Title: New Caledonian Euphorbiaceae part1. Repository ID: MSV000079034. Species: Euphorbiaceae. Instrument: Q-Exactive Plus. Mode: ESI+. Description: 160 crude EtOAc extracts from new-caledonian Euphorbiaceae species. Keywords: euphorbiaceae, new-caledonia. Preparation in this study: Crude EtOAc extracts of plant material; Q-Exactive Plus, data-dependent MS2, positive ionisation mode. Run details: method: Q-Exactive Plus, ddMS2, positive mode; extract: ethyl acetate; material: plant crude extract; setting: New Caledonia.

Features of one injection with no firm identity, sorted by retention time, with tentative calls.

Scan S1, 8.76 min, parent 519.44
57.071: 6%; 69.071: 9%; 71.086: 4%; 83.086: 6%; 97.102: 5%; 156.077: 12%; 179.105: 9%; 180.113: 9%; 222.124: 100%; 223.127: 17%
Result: By mass alone: 156.077 C6H10N3O2+, 83.086 C6H11+, 69.071 C5H9+.

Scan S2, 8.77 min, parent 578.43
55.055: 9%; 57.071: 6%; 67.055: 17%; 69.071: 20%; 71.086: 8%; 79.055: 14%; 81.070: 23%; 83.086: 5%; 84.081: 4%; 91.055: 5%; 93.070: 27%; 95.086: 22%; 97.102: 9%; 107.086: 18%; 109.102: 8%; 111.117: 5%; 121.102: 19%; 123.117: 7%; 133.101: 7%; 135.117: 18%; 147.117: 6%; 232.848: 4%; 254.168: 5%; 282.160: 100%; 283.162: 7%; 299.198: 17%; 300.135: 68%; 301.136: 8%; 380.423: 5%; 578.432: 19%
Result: By mass alone: 147.117 C11H15+, 135.117 C10H15+, 133.101 C10H13+, 123.117 C9H15+, 121.102 C9H13+, 109.102 C8H13+, 107.086 C8H11+, 97.102 C7H13+, 95.086 C7H11+, 93.070 C7H9+, 81.070 C6H9+, 71.086 C5H11+, 69.071 C5H9+, 67.055 C5H7+.

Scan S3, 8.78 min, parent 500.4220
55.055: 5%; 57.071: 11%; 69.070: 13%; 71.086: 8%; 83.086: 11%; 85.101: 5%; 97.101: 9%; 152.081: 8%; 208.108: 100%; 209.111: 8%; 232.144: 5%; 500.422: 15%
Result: By mass alone: 97.101 C7H13+, 83.086 C6H11+, 71.086 C5H11+, 69.070 C5H9+, 57.071 C4H9+, 55.055 C4H7+.

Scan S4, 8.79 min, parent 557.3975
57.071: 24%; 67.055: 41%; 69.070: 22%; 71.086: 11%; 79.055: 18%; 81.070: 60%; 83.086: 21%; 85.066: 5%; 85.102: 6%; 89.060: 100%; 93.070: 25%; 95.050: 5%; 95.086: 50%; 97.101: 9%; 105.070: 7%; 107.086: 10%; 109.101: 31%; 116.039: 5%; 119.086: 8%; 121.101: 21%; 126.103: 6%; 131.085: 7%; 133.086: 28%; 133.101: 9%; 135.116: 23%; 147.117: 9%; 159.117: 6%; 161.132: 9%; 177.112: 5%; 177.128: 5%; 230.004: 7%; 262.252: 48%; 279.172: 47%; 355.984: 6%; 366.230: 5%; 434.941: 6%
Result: By mass alone: 161.132 C12H17+, 159.117 C12H15+, 147.117 C11H15+, 135.116 C10H15+, 133.101 C10H13+, 133.086 C6H13O3+, 131.085 C10H11+, 121.101 C9H13+, 119.086 C9H11+, 109.101 C8H13+, 107.086 C8H11+, 105.070 C8H9+, 97.101 C7H13+, 95.086 C7H11+, 93.070 C7H9+, 89.060 C4H9O2+, 85.102 C6H13+, 83.086 C6H11+, 81.070 C6H9+, 71.086 C5H11+, 69.070 C5H9+, 67.055 C5H7+, 57.071 C4H9+. Often a marker: 133.086 (polyethylene glycol unit), 89.060 (polyethylene glycol unit); isomers are possible.

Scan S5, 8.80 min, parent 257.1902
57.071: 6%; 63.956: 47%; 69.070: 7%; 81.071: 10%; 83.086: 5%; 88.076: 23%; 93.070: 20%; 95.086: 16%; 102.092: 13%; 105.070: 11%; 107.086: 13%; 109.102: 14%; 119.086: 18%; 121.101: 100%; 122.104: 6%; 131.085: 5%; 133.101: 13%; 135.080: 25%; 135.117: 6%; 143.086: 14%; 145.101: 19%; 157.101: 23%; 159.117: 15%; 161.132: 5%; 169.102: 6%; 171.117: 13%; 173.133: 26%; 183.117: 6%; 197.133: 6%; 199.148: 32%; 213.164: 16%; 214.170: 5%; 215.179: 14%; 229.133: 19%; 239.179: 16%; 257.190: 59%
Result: By mass alone: 173.133 C13H17+, 171.117 C13H15+, 169.102 C13H13+, 159.117 C12H15+, 157.101 C12H13+, 145.101 C11H13+, 143.086 C11H11+, 135.117 C10H15+, 135.080 C9H11O+, 133.101 C10H13+, 121.101 C9H13+, 119.086 C9H11+, 109.102 C8H13+, 107.086 C8H11+, 105.070 C8H9+, 95.086 C7H11+, 93.070 C7H9+, 83.086 C6H11+, 69.070 C5H9+, 57.071 C4H9+.

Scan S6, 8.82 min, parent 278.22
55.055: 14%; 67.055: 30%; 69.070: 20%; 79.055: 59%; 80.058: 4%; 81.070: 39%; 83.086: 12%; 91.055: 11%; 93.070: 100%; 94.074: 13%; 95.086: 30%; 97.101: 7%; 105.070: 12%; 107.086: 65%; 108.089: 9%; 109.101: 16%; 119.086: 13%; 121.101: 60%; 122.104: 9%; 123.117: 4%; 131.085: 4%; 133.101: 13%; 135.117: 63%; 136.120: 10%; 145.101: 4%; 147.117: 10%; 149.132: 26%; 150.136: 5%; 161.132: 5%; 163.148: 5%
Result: A weak lead: FA 18:3;O, C18H30O3, [M+H-H2O]+. The selected precursor is its M+1 isotope peak.

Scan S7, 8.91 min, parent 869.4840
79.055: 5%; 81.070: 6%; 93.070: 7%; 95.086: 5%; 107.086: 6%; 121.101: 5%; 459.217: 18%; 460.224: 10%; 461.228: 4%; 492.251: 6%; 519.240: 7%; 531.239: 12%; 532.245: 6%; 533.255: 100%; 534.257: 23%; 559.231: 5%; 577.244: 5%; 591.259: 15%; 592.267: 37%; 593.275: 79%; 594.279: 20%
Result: By mass alone: 107.086 C8H11+, 93.070 C7H9+, 81.070 C6H9+.

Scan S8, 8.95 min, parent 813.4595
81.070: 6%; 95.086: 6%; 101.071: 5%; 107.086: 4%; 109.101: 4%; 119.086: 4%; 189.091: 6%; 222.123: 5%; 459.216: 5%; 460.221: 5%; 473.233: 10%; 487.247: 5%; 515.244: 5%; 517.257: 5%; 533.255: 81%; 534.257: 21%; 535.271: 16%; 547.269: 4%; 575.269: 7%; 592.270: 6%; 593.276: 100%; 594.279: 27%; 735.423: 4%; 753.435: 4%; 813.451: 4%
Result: By mass alone: 95.086 C7H11+, 81.070 C6H9+.

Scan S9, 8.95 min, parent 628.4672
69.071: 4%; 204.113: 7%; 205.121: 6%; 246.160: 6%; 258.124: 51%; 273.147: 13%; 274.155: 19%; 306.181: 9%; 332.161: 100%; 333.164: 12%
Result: Not annotated.

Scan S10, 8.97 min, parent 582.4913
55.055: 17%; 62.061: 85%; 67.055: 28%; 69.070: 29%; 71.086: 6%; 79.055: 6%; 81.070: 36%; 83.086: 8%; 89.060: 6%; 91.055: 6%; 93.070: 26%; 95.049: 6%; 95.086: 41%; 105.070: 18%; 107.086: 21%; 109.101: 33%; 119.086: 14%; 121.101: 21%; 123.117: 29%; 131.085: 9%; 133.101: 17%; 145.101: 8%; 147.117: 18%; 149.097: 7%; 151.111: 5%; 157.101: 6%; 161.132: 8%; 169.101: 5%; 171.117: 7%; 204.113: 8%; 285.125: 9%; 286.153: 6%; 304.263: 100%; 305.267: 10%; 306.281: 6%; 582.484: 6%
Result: By mass alone: 171.117 C13H15+, 169.101 C13H13+, 161.132 C12H17+, 157.101 C12H13+, 149.097 C10H13O+, 147.117 C11H15+, 145.101 C11H13+, 133.101 C10H13+, 131.085 C10H11+, 123.117 C9H15+, 121.101 C9H13+, 119.086 C9H11+, 109.101 C8H13+, 107.086 C8H11+, 105.070 C8H9+, 95.086 C7H11+, 95.049 C6H7O+, 93.070 C7H9+, 91.055 C7H7+, 89.060 C4H9O2+, 83.086 C6H11+, 81.070 C6H9+, 79.055 C6H7+, 71.086 C5H11+, 69.070 C5H9+, 67.055 C5H7+, 62.061 C2H8NO+, 55.055 C4H7+.

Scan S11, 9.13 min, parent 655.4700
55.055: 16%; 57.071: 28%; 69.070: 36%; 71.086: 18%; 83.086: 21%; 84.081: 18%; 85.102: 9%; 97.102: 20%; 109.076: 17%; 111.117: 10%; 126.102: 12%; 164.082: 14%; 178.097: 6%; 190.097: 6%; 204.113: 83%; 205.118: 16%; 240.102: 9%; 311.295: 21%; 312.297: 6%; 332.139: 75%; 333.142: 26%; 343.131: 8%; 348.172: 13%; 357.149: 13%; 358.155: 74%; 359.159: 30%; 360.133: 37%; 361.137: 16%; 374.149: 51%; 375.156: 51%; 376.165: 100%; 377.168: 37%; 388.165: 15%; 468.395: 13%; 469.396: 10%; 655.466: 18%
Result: By mass alone: 111.117 C8H15+, 109.076 C6H9N2+, 97.102 C7H13+, 85.102 C6H13+, 84.081 C5H10N+, 83.086 C6H11+, 71.086 C5H11+, 69.070 C5H9+, 55.055 C4H7+. Often a marker: 84.081 (lysine or pipecolate immonium); isomers are possible.

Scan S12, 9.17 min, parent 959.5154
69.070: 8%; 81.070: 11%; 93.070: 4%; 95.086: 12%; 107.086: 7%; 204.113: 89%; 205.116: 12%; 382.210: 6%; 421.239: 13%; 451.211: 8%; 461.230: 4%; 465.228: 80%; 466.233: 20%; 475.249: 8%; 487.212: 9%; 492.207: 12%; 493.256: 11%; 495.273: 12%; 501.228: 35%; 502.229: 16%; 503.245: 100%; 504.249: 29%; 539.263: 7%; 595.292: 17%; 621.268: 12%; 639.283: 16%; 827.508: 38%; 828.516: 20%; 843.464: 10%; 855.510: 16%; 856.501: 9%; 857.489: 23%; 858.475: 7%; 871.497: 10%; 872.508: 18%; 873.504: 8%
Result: By mass alone: 107.086 C8H11+, 95.086 C7H11+, 81.070 C6H9+, 69.070 C5H9+.

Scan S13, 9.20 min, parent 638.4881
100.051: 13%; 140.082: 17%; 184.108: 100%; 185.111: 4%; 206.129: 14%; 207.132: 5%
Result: By mass alone: 140.082 C6H10N3O+, 100.051 C3H6N3O+.

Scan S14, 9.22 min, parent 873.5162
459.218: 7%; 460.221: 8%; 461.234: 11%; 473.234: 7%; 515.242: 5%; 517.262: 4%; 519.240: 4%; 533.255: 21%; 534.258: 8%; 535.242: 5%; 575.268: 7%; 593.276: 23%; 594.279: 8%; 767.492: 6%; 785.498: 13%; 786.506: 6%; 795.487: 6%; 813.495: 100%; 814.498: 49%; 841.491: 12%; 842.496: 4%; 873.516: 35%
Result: No annotation.

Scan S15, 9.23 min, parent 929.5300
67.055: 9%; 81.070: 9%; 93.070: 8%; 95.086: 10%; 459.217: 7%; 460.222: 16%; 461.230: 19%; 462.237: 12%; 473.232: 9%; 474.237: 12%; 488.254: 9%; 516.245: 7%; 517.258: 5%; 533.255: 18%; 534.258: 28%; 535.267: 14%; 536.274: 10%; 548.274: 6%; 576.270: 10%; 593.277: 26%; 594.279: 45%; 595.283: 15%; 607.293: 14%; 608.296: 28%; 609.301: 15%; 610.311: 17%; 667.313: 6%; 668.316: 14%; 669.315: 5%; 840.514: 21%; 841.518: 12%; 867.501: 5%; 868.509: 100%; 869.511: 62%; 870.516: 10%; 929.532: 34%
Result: By mass alone: 95.086 C7H11+, 93.070 C7H9+, 81.070 C6H9+, 67.055 C5H7+.
